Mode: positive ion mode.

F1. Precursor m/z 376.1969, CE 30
88.112:100[C5H14N+] 97.065:95[C6H9O+] 99.044:89[C5H7O2+] 102.105:59 115.898:63 223.885:72 231.985:66
Annotation: Best ion formula, uncertain: C17H30NO8+. A better scan would help confirm this. Estimated probability 0.83. The spectrum may be mixed. Retention time: 6.7 min.

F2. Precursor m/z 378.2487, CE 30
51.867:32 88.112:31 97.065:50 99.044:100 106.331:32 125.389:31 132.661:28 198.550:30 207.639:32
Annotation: Ion formula C18H36NO7+; adduct and structure open. A better scan would help confirm this. Much of the strong signal is not assigned to this ion. The spectrum may be mixed. Retention time: 6.7 min.

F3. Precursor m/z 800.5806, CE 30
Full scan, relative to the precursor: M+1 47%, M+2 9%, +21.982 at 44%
86.096:3 184.073:100[C5H15NO4P+] 185.077:4 219.174:55[C15H23O+] 220.178:21
Annotation: Likely the lipid PC 36:3;O (C44H82NO9P, [M+H]+). Estimated probability 0.82. Retention time: 6.7 min.

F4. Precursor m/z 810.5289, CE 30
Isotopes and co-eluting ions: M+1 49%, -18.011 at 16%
86.096:3 184.073:100[C5H15NO4P+] 337.275:7 621.488:8[C41H65O4+] 627.495:3
Annotation: C44H77NO10P+; most likely C44H76NO10P as [M+H]+. No structure assigned. Likely class: Glycerophospholipids. Estimated probability 0.87. Retention time: 6.7 min.
Chance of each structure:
  0.04 CCCCCCCCCCCCCCCC(=O)OCC(COP(=O)([O-])OCC[N+](C)(C)C)OC(=O)CCCC=CCC1C=CC(=O)C1=CC1OC1CCCCC as [M+H]+
  0.03 CCCCCC=CC=CC(=O)CCCCCCCC(=O)OC(COC(=O)CCCCCCCCc1oc(CCC)c(C)c1C)COP(=O)(O)OCC[N+](C)(C)C as [M+H]+
  0.03 CCC=CCC(O)C=CC=CCCCCCCCC(=O)OC(COC(=O)CCCCCCCCc1oc(CCC)c(C)c1C)COP(=O)(O)OCC[N+](C)(C)C as [M+H]+
  0.03 CCC=CCC(O)C=CC=CCCCCCCCC(=O)OCC(COP(=O)(O)OCC[N+](C)(C)C)OC(=O)CCCCCCCCc1oc(CCC)c(C)c1C as [M+H]+
  0.87 other

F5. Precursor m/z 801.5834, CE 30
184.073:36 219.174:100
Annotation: Likely the lipid PC 36:3;O (C44H82NO9P, [M+H]+). The selected precursor is its M+1 isotope peak. Estimated probability 0.77. The spectrum may be mixed. Retention time: 6.7 min.

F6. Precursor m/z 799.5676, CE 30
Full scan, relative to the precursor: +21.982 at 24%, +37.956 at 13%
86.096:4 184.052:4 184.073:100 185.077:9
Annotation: Likely the lipid PC 36:4;O (C44H80NO9P, [M+H]+). The selected precursor is its M+1 isotope peak. Estimated probability 0.88. Retention time: 6.7 min.

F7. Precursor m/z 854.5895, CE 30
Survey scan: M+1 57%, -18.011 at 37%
184.052:5 184.073:100[C5H15NO4P+]
Annotation: Tentatively the lipid PS 41:4 (C47H84NO10P, [M+H]+). Estimated probability 0.65. Retention time: 6.7 min.

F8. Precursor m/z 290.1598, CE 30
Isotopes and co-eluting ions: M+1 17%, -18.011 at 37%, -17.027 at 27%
127.076:38[C7H11O2+] 129.166:30 133.996:28 169.086:100[C9H13O3+] 178.140:28 185.117:34[C10H17O3+]
Annotation: C13H24NO6+; most likely C13H20O6 as [M+NH4]+. No structure assigned. A better scan would help confirm this. Estimated probability 0.83. Retention time: 6.7 min.

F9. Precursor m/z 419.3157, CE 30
57.070:37[C4H9+] 59.060:77 59.966:23 62.082:19 71.085:78[C5H11+] 76.953:21 85.101:26[C6H13+] 117.132:19 149.023:100[C8H5O3+] 363.275:19
Annotation: [M+H]+ of C26H42O4; best candidate, uncertain: Maxacalcitol, C=C1C(=CC=C2CCCC3(C)C2CCC3C(C)OCCC(C)(C)O)CC(O)CC1O. A better scan would help confirm this. Estimated probability 0.52. The spectrum may be mixed. Retention time: 6.7 min.
Chance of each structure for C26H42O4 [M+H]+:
  0.52 Maxacalcitol, C=C1C(=CC=C2CCCC3(C)C2CCC3C(C)OCCC(C)(C)O)CC(O)CC1O
  0.04 Octyl decyl phthalate, CCCCCCCCCCOC(=O)c1ccccc1C(=O)OCCCCCCCC
  0.03 Diisononyl phthalate, CC(C)CCCCCCOC(=O)c1ccccc1C(=O)OCCCCCCC(C)C
  0.41 other

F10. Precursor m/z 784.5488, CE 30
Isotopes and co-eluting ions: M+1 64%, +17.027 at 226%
132.532:4 184.073:100[C5H15NO4P+] 219.174:67[C15H23O+] 455.677:5
Annotation: Best ion formula, uncertain: C43H79NO9P+. Retention time: 6.7 min.

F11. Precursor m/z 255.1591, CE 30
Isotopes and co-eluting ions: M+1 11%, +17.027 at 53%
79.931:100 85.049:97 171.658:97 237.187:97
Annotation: Best ion formula, uncertain: C14H23O4+. A better scan would help confirm this. Much of the strong signal is not assigned to this ion. Retention time: 6.7 min.

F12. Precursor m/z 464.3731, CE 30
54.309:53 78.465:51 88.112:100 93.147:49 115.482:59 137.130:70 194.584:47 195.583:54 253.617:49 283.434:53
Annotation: Ion formula C28H50NO4+; adduct and structure open. A better scan would help confirm this. Much of the strong signal is not assigned to this ion. The spectrum may be mixed. Retention time: 6.7 min.

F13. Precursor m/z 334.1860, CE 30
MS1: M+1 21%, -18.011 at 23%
95.860:28 97.065:100[C6H9O+] 99.044:33[C5H7O2+] 101.059:62[C5H9O2+] 113.060:74[C6H9O2+] 116.837:28 131.071:34[C6H11O3+] 138.107:27 147.970:24 162.992:24
Annotation: C15H28NO7+; most likely C15H24O7 as [M+NH4]+. No structure assigned. A better scan would help confirm this. Estimated probability 0.75. Retention time: 6.7 min.

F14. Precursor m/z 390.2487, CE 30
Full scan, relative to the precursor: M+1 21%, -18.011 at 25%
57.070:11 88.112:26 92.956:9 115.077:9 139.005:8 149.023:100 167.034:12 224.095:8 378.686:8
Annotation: Small ions: 88.112 C5H14N+, 57.070 C4H9+. Retention time: 6.7 min.

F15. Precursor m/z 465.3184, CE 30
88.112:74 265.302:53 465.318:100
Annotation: Ion formula C25H46NaO6+; adduct and structure open. Another ion of the same compound would help confirm this. The spectrum may be mixed. Retention time: 6.7 min.

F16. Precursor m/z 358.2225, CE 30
51.884:22 60.825:26 88.112:100[C5H14N+] 102.127:43[C6H16N+] 246.046:25
Annotation: Best ion formula, uncertain: C18H32NO6+. Another ion of the same compound would help confirm this. Estimated probability 0.77. The spectrum may be mixed. Retention time: 6.7 min.

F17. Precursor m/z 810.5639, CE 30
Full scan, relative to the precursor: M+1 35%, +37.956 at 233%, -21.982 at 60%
184.073:100[C5H15NO4P+] 227.108:4 229.864:3 327.179:3 590.279:4 621.487:5 810.566:6[C45H81NO9P+ (precursor)]
Annotation: C45H81NO9P+; most likely C45H80NO9P as [M+H]+. No structure assigned. Estimated probability 0.75. Retention time: 6.7 min.

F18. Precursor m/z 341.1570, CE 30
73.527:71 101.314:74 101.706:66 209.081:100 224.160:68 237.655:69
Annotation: Best ion formula, uncertain: C15H26NaO7+. Another ion of the same compound would help confirm this. Much of the strong signal is not assigned to this ion. The spectrum may be mixed. Retention time: 6.7 min.

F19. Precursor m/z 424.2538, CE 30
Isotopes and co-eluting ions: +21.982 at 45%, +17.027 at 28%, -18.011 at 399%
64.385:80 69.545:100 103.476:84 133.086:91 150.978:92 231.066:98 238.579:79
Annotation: Best ion formula, uncertain: C19H38NO9+. Another ion of the same compound would help confirm this. Much of the strong signal is not assigned to this ion. Retention time: 6.7 min.

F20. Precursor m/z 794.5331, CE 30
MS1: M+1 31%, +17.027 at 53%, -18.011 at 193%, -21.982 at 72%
102.135:7 152.119:6 172.197:6 184.073:100[C5H15NO4P+] 506.297:7
Annotation: C44H77NO9P+; most likely C44H76NO9P as [M+H]+. No structure assigned. Estimated probability 0.72. Retention time: 6.7 min.

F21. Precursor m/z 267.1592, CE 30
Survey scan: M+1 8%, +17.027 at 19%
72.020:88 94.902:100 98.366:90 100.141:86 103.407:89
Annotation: Best ion formula, uncertain: C15H23O4+. A better scan would help confirm this. Much of the strong signal is not assigned to this ion. Retention time: 6.7 min.

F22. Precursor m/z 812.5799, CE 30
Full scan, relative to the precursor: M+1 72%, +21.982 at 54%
86.096:4[C5H12N+] 126.131:3 184.053:5 184.073:100[C5H15NO4P+] 228.266:3 229.149:3 403.655:3 430.850:3 589.953:3
Annotation: Best ion formula, uncertain: C45H83NO9P+. Retention time: 6.7 min.

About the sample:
Species: Caenorhabditis elegans
Mass spectrometer: Thermo Orbitrap ID-X Tribrid
Medium: NGM plates with OP50, 51 mM NaCl
Method: positive mode lipidomics, C18
Time: day 1 adult
Genotype: osm-8(dr170) mutant
Material: whole worms (day 1 adults)
Sample metadata: sample source: C.Elegans tissue
Dataset: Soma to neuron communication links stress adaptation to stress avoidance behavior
